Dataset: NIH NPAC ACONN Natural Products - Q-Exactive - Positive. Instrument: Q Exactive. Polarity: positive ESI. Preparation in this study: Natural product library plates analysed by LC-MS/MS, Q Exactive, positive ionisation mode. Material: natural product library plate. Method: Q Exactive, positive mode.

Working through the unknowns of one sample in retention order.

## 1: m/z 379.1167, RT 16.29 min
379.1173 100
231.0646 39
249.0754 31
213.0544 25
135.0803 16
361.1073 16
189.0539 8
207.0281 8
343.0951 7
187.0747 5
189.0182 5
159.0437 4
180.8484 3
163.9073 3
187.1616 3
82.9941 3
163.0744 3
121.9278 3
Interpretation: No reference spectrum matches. Candidate ion formulas, none certain: C22H19O6+ 0.59; C14H23N2O8S+ 0.20; C16H20N4O5P+ 0.12. If C22H19O6+: fragments: 361.1073 C22H17O5+, 343.0951 C22H15O4+, 249.0754 C13H13O5+, 231.0646 C13H11O4+, 213.0544 C13H9O3+, 207.0281 C10H7O5+, 189.0539 C11H9O3+, 187.0747 C12H11O2+, 163.0744 C10H11O2+, 159.0437 C10H7O2+, 135.0803 C9H11O+. Neutral losses: 2 H2O to 343.0951.

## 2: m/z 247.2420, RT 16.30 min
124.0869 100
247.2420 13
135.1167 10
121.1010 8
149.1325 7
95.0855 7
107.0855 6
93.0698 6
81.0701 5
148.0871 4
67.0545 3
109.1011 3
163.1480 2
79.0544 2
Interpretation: The ion is C18H31+. Much of the strong signal is not assigned to this ion.

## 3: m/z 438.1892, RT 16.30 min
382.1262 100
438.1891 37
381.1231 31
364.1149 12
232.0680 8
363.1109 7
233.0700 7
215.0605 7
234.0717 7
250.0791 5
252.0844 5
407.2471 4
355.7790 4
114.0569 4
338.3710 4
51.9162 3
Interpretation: Tentative composition C23H29NNaO6+. Confidence 0.56.
Peak formulas, by exact mass: m/z 252.0844 C10H15NNaO5+; m/z 364.1149 C19H19NNaO5+ loss of C4H10O; m/z 382.1262 C19H21NNaO6+ loss of C4H8; m/z 438.1891 C23H29NNaO6+ precursor

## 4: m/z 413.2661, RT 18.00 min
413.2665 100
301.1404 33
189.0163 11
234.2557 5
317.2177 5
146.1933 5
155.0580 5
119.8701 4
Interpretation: [M+Na]+ of C24H38O4; a weak lead is Dioctyl Phthalate, CCCCCCCCOC(=O)c1ccccc1C(=O)OCCCCCCCC or something close to it. Likely class: Benzene and substituted derivatives. Confidence 0.55.
Peak formulas, by exact mass: m/z 189.0163 C8H6NaO4+; m/z 301.1404 C16H22NaO4+; m/z 413.2665 C24H38NaO4+ precursor
Chance of each structure for C24H38O4 [M+Na]+: Dioctyl Phthalate, CCCCCCCCOC(=O)c1ccccc1C(=O)OCCCCCCCC 55%; Diisooctyl phthalate, CC(C)CCCCCOC(=O)c1ccccc1C(=O)OCCCCCC(C)C 12%; CCCCCCC(C)OC(=O)c1ccccc1C(=O)OC(C)CCCCCC 4%; none of these 29%
